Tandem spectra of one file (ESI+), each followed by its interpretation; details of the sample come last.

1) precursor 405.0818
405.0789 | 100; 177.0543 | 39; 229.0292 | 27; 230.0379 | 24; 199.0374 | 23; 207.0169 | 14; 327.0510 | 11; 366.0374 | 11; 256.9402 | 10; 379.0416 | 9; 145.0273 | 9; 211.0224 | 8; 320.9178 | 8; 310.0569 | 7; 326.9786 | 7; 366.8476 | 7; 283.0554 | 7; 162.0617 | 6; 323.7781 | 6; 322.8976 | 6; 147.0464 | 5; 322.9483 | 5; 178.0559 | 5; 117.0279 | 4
Ion C17H18NaO10+, likely [M+Na]+ of C17H18O10; structure open. This scan alone may not settle the call. (p = 0.92). Retention 3.1 min.
Peak assignments: m/z 405.0789 precursor; m/z 327.0510 C17H11O7+; m/z 283.0554 C14H12NaO5+; m/z 177.0543 C10H9O3+; m/z 145.0273 C9H5O2+
Structure candidates for C17H18O10 [M+Na]+, most likely first: COC(=O)C(O)C1OC(=O)C(O)C1OC(=O)C=Cc1ccc(O)c(OC)c1: 19%; COC(=O)C(CC(=O)O)C(OC(=O)C=Cc1ccc(O)c(OC)c1)C(=O)O (in silico): 8%; COC(=O)C(OC(=O)C=Cc1ccc(O)c(OC)c1)C(CC(=O)O)C(=O)O (in silico): 3%; something else: 70%

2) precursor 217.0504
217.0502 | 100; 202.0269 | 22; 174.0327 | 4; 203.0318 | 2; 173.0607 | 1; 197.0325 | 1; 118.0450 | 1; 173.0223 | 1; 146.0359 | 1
[M+H]+ of C12H8O4; probably Bergapten, COc1c2ccoc2cc2oc(=O)ccc12 or a near isomer. Class: Coumarins and derivatives. (p = 0.75). Retention 4.4 min.
Structure candidates for C12H8O4 [M+H]+, most likely first: Bergapten, COc1c2ccoc2cc2oc(=O)ccc12: 46%; methoxsalen, COc1c2occc2cc2ccc(=O)oc12: 6%; 4-methoxyfuro[2,3-f]chromen-7-one, COc1cc2oc(=O)ccc2c2occc12: 6%; something else: 42%

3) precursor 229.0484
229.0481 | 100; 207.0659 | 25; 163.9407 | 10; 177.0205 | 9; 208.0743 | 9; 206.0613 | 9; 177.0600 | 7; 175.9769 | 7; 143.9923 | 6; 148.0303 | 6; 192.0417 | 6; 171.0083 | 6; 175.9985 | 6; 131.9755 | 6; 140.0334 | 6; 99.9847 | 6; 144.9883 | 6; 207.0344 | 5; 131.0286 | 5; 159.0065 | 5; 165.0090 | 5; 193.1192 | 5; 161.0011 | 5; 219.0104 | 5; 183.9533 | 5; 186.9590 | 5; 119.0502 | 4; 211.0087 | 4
The ion is C11H10NaO4+. This ion alone may not settle the call. Retention 4.2 min.

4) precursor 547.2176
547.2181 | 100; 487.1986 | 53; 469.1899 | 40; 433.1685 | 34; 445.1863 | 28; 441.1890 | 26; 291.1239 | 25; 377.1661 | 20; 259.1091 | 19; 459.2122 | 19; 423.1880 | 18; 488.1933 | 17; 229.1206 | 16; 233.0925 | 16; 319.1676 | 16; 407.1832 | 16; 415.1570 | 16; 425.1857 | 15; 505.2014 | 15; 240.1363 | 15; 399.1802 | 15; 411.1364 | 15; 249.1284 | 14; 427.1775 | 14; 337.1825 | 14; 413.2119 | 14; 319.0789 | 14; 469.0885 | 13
Tentative composition C28H35O11+. (p = 0.53). Retention 4.1 min.
Peak assignments: m/z 547.2181 precursor; m/z 505.2014 C26H33O10+; m/z 487.1986 C26H31O9+; m/z 445.1863 C24H29O8+; m/z 441.1890 C25H29O7+; m/z 433.1685 C19H29O11+; m/z 427.1775 C24H27O7+; m/z 415.1570 C19H27O10+; m/z 407.1832 C25H27O5+; m/z 399.1802 C23H27O6+; m/z 319.1676 C22H23O2+; m/z 319.0789 C16H15O7+; m/z 291.1239 C16H19O5+; m/z 259.1091 C19H15O+; m/z 249.1284 C18H17O+; m/z 229.1206 C15H17O2+

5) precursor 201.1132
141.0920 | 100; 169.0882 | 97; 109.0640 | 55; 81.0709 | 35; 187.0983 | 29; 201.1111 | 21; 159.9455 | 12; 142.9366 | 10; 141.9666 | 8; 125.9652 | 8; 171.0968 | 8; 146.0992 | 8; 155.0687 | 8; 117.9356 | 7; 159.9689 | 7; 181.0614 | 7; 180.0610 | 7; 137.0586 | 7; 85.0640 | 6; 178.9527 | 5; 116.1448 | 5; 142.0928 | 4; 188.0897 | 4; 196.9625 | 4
The ion is C10H17O4+. This scan alone may not settle the call. Retention 4.6 min.

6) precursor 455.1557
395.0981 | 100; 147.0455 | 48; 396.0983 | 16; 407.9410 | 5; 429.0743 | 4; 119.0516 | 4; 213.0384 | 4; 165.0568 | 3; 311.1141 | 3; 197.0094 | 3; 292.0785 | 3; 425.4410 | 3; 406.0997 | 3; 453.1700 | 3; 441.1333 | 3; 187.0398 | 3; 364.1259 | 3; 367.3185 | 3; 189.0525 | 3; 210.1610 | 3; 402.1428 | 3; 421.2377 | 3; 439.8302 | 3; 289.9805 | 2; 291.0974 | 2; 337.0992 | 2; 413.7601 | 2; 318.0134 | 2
Tentative composition C21H27O11+. This scan alone may not settle the call. (p = 0.81). Retention 3.0 min.
Peak assignments: m/z 395.0981 C18H19O10+

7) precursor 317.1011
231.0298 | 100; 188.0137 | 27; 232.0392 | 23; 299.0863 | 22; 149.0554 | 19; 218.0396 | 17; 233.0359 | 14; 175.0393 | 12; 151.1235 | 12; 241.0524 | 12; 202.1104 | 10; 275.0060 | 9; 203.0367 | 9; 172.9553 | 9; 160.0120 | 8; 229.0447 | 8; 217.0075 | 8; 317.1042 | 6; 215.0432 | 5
Ion C17H17O6+, likely [M+H]+ of C17H16O6; structure open. Retention 5.0 min.

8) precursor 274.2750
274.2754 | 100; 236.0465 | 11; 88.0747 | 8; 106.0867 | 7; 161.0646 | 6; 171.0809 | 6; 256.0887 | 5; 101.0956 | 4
Tentative composition C16H36NO2+. Retention 5.3 min.

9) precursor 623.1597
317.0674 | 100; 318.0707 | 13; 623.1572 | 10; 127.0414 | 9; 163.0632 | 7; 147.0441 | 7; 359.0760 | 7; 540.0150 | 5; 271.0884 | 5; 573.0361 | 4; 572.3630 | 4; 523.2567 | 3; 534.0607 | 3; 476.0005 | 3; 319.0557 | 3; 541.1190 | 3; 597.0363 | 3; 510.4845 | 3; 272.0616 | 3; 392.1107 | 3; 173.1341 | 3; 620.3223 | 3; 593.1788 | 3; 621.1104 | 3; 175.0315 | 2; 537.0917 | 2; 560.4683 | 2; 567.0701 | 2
Ion C28H31O16+, likely [M+H]+ of C28H30O16; structure open. Retention 3.0 min.

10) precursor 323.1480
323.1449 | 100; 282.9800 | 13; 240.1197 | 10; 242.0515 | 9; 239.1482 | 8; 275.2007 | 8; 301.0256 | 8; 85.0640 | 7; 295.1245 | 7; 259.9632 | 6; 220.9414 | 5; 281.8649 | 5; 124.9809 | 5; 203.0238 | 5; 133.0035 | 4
Tentative composition C15H24NaO6+. This ion alone may not settle the call. Retention 5.7 min.

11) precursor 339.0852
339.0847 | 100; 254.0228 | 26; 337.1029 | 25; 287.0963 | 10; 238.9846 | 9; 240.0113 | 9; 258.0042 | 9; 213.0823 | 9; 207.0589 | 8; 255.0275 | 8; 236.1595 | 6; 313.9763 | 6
Tentative composition C17H16NaO6+. This scan alone may not settle the call. Retention 5.0 min.

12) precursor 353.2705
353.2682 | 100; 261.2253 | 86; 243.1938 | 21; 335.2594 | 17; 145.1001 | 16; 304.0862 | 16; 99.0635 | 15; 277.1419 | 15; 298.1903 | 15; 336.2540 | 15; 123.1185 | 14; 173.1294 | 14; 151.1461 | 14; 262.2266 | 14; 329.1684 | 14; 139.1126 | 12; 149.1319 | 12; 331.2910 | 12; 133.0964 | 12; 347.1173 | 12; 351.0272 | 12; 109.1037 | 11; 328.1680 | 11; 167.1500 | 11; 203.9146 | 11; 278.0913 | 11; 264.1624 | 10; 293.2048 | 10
The ion is C21H37O4+. This scan alone may not settle the call. Some main peaks are unassigned, so the spectrum may be mixed. Retention 7.0 min.

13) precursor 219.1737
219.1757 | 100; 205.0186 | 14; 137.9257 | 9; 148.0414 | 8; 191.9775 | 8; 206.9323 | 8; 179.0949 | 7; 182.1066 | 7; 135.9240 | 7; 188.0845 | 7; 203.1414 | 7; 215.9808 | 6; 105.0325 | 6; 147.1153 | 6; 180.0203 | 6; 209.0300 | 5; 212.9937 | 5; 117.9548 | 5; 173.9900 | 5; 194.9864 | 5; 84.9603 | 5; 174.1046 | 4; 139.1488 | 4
Tentative composition C15H23O+. This scan alone may not settle the call. Retention 7.6 min.

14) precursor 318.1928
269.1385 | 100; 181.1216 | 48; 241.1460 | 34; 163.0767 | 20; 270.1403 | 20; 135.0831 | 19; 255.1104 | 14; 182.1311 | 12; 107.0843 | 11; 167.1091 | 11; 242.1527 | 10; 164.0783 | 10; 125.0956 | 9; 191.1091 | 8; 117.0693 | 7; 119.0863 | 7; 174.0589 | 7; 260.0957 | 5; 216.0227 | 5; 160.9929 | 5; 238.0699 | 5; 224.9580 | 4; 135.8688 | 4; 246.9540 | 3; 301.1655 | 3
Ion C15H28NO6+, likely [M+NH4]+ of C15H24O6; structure open. This scan alone may not settle the call. (p = 0.92). Retention 5.7 min.
Peak assignments: m/z 269.1385 C14H21O5+; m/z 181.1216 C11H17O2+; m/z 125.0956 C8H13O+; m/z 119.0863 C9H11+; m/z 117.0693 C9H9+; m/z 107.0843 C8H11+

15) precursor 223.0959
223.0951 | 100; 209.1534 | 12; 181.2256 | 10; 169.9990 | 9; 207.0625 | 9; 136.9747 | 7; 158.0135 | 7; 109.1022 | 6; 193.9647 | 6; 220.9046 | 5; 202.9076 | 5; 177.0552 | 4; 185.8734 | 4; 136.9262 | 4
Tentative composition C10H16NaO4+. This ion alone may not settle the call. Retention 4.7 min.

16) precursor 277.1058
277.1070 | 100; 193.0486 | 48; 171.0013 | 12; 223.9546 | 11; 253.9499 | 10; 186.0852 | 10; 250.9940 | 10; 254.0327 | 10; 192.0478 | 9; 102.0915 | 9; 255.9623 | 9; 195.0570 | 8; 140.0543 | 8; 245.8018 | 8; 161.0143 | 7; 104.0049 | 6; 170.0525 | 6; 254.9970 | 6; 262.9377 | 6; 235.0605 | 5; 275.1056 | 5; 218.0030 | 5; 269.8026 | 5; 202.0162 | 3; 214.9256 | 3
Tentative composition C15H17O5+. This scan alone may not settle the call. Retention 5.0 min.

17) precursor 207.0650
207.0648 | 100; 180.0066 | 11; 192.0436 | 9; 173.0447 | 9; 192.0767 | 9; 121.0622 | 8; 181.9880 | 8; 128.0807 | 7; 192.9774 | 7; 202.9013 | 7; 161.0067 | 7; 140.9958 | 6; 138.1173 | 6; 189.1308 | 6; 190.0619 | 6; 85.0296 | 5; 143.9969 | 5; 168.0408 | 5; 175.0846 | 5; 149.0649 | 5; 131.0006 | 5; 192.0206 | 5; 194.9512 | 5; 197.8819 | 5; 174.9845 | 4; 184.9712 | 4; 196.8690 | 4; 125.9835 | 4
The ion is C11H11O4+. This scan alone may not settle the call. Retention 4.1 min.

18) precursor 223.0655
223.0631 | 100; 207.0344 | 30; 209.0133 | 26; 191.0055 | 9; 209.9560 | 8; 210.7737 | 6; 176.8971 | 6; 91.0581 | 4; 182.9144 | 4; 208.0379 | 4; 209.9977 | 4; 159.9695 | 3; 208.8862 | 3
Likely siloxane background ion. This scan alone may not settle the call. (p = 0.93). Retention 4.8 min.

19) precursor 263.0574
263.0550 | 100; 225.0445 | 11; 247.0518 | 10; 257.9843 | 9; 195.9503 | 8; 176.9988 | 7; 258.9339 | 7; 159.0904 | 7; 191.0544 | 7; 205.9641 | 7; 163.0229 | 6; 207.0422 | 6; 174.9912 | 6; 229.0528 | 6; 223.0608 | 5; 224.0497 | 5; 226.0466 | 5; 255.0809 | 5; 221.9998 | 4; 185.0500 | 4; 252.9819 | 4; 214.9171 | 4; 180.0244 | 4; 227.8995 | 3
Likely siloxane background ion. This scan alone may not settle the call. (p = 0.93). Retention 4.8 min.

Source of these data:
Sample origin: Citrus medica
Instrument: maXis 4G
Sample: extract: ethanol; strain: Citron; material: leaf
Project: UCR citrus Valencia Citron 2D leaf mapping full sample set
